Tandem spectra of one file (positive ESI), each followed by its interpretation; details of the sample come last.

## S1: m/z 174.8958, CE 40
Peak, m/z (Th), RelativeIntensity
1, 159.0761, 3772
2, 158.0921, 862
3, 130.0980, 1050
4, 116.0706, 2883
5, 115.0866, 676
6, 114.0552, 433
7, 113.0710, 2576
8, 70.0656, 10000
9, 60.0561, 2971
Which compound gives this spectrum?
No annotation. The spectrum may be mixed. Retention time: 0.5 min.

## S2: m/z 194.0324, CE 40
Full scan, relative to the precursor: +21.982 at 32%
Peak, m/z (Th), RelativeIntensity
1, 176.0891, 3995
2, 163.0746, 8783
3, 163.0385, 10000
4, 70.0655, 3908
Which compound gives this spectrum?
Composition C6H9KN3O2+; not identified further. Another ion of the same compound would help confirm this. Much of the strong signal is not assigned to this ion. Retention time: 0.5 min.

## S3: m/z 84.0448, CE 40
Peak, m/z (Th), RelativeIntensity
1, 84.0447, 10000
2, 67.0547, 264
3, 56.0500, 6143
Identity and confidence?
Best ion formula, uncertain: C4H6NO+. (p = 0.83) The spectrum may be mixed. Retention time: 0.5 min.
Peak formulas, by exact mass: 56.0500 = C3H6N+ loss of CO; 84.0447 = precursor

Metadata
Source: Homo sapiens
Instrument: Thermo Orbitrap Exploris 120
This injection: method: positive ion mode, C18; material: whole blood; chromatography: Reversed phase; ACQUITY UPLC BEH C18 (100 x 2.1mm,1.7um)
Study: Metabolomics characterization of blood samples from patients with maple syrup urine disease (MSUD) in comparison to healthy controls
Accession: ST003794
